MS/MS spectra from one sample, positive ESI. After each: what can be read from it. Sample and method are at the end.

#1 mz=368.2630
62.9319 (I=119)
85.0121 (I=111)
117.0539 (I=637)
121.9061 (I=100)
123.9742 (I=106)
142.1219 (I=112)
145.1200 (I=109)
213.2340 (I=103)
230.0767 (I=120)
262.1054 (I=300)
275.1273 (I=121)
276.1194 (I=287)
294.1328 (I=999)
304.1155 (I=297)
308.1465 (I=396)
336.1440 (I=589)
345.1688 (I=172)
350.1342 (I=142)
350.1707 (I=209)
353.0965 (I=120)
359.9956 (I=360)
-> Small ions: 142.1219 C8H16NO+, 117.0539 C5H9O3+. No confident formula. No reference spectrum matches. Eluted at 6.5 min.

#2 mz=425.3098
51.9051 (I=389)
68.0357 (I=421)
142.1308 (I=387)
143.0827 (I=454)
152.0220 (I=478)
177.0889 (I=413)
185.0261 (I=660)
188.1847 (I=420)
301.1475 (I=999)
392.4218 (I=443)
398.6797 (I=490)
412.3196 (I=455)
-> The ion is C21H45O8+. A better scan would help confirm this. Eluted at 6.4 min.

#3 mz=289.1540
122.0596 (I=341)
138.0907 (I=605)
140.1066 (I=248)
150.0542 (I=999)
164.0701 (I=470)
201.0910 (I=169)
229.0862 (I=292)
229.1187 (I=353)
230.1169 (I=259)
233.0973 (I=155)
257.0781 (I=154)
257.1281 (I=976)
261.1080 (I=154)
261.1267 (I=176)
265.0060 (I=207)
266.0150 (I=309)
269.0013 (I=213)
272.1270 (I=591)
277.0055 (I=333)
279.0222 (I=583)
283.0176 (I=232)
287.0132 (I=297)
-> Likely formula C16H20N2O3 ([M+H]+, ion C16H21N2O3+). Eluted at 6.0 min.

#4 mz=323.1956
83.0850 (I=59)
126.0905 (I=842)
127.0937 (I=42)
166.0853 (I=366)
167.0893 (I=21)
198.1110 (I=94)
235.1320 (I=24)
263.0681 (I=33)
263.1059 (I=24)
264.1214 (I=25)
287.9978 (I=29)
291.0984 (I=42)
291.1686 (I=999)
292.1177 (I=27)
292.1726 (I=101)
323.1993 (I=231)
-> Likely formula C17H26N2O4 ([M+H]+, ion C17H27N2O4+). (p = 0.74). Eluted at 5.5 min.
Annotated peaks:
m/z 291.1686 C16H23N2O3+ loss of CH4O
m/z 198.1110 C10H16NO3+
m/z 166.0853 C9H12NO2+
m/z 126.0905 C7H12NO+
m/z 83.0850 C6H11+

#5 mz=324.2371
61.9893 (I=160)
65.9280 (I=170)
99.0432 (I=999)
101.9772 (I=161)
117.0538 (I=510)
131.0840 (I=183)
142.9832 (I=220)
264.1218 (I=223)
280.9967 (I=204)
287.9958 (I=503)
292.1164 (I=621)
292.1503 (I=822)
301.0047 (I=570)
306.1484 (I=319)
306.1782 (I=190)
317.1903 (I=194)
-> The ion is C15H34NO6+. A better scan would help confirm this. Eluted at 6.4 min.

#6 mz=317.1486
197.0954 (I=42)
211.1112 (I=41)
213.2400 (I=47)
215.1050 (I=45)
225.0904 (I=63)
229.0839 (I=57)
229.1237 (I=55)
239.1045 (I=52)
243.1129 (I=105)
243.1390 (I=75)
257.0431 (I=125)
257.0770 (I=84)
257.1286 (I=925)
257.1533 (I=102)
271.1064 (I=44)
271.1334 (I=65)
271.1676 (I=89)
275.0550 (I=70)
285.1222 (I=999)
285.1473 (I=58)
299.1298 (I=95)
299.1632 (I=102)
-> The ion is C17H21N2O4+. A better scan would help confirm this. Eluted at 6.1 min.

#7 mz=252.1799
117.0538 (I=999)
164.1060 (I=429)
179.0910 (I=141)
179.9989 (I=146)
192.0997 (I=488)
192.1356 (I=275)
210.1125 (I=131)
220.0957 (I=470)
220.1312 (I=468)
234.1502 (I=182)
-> Ion formula probably C11H26NO5+. Eluted at 6.3 min.

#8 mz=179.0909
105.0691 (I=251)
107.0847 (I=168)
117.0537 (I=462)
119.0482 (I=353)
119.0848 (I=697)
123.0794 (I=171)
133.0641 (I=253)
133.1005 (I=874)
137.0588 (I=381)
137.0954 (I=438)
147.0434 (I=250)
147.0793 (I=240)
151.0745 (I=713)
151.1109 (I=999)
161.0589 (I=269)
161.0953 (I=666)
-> Small ions: 117.0537 C5H9O3+. No confident formula. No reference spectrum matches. Eluted at 6.3 min.

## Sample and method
Source given for the study: environmental samples
MS platform: LTQ Orbitrap Elite
Material: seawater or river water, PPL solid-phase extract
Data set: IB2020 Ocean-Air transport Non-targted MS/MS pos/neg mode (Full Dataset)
